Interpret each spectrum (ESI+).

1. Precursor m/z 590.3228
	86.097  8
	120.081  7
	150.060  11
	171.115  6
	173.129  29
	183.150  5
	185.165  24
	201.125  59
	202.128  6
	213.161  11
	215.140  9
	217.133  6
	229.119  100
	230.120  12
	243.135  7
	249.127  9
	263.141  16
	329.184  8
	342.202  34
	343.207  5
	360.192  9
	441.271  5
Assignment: Best ion formula, uncertain: C26H48N5O8S+. Retention time: 3.5 min.
Peaks:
  229.119 = C10H17N2O4+
  217.133 = C13H17N2O+
  215.140 = C10H19N2O3+
  213.161 = C11H21N2O2+
  201.125 = C9H17N2O3+
  185.165 = C10H21N2O+
  183.150 = C10H19N2O+
  173.129 = C8H17N2O2+
  171.115 = C13H15+
  150.060 = C5H12NO2S+
  120.081 = C8H10N+
  86.097 = C5H12N+
Chance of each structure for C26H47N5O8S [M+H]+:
  CCC(C)C(N)C(=O)NC(CCC(=O)O)C(=O)NC(C(=O)NC(C(=O)NC(CCSC)C(=O)O)C(C)C)C(C)C (0.06)
  CCC(C)C(NC(=O)C(NC(=O)C(N)CCC(=O)O)C(C)C)C(=O)NC(C(=O)NC(CCSC)C(=O)O)C(C)C (in silico) (0.05)
  not listed (0.89)

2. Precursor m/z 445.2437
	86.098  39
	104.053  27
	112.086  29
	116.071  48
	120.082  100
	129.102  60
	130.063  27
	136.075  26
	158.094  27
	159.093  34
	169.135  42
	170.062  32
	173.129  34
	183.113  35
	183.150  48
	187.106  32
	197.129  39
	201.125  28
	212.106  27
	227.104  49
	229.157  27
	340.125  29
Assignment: Fragments with one fitting formula: 116.071 C5H10NO2+, 86.098 C5H12N+. Retention time: 3.5 min.

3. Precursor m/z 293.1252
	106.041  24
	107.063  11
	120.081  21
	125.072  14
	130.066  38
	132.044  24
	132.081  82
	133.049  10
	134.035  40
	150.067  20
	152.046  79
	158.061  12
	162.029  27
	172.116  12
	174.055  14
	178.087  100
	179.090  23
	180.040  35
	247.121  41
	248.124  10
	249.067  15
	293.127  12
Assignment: Tentative formulas, best first: C13H17N4O4+ (score 0.52, explains 90%). The first would be C13H16N4O4 as [M+H]+. If C13H17N4O4+: fragments: 247.121 C12H15N4O2+, 180.040 C7H6N3O3+, 178.087 C10H12NO2+, 174.055 C10H8NO2+, 162.029 C7H4N3O2+, 158.061 C10H8NO+, 152.046 C6H6N3O2+, 150.067 C7H8N3O+, 134.035 C6H4N3O+, 132.081 C9H10N+, 132.044 C8H6NO+, 130.066 C9H8N+, 125.072 C6H9N2O+, 120.081 C8H10N+, 106.041 C5H4N3+. Losses from the precursor: CH2O2 to 247.121. Retention time: 3.6 min.

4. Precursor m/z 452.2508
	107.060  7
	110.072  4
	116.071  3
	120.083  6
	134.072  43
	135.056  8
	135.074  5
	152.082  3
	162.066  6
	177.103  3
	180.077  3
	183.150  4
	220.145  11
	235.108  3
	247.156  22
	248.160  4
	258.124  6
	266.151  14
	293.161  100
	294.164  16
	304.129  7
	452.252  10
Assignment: Not annotated. Retention time: 3.7 min.

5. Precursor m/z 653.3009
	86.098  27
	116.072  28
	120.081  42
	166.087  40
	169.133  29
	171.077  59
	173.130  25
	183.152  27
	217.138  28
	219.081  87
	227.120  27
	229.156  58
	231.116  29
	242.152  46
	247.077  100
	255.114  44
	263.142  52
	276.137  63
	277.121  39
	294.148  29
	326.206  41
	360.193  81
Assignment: Fragments with one fitting formula: 120.081 C8H10N+, 116.072 C5H10NO2+, 86.098 C5H12N+. Retention time: 3.8 min.

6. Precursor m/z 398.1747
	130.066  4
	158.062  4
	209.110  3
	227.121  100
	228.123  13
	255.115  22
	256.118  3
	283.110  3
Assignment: Ion C21H24N3O5+, likely [M+H]+ of C21H23N3O5; structure open. Retention time: 3.8 min.
Peaks:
  227.121 = C14H15N2O+ (C7H9NO4 lost)
  158.062 = C10H8NO+
Chance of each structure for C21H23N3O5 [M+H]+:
  O=C(Cc1c[nH]c2ccccc12)C(=O)N1CCCC1C(=O)N1CCCC1C(=O)O (in silico) (0.21)
  not listed (0.79)

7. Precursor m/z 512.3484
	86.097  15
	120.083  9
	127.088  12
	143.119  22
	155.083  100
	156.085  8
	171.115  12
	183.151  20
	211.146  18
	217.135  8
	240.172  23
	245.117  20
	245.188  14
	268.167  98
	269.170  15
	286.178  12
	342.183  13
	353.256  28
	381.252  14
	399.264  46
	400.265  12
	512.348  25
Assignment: Ion C25H46N5O6+, likely [M+H]+ of C25H45N5O6; structure open. Retention time: 3.8 min.
Peaks:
  512.348 = C25H46N5O6+ precursor
  286.178 = C13H24N3O4+
  245.117 = C15H17O3+
  217.135 = C13H17N2O+
  183.151 = C10H19N2O+
  171.115 = C8H15N2O2+
  155.083 = C7H11N2O2+
  143.119 = C7H15N2O+
  127.088 = C6H11N2O+
  86.097 = C5H12N+

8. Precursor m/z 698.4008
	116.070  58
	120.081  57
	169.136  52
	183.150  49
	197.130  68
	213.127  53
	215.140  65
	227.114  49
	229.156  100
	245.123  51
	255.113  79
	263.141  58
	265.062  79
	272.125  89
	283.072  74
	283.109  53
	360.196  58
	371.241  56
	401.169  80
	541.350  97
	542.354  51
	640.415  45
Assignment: Best ion formula, uncertain: C32H56N7O10+. A better scan would help confirm this. Retention time: 3.8 min.
Peaks:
  401.169 = C16H25N4O8+
  255.113 = C15H15N2O2+
  229.156 = C11H21N2O3+
  215.140 = C10H19N2O3+
  213.127 = C15H17O+
  183.150 = C10H19N2O+
  169.136 = C9H17N2O+
  120.081 = C8H10N+
  116.070 = C5H10NO2+

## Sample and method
Source given for the study: environmental samples
Instrument: maXis
Preparation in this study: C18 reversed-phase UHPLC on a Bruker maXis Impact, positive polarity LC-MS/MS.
Material: bacterial isolate
Setting: cave
Title: Cave Bacteria Metabolic Profiling
Tags: Cave Bacteria
Accession: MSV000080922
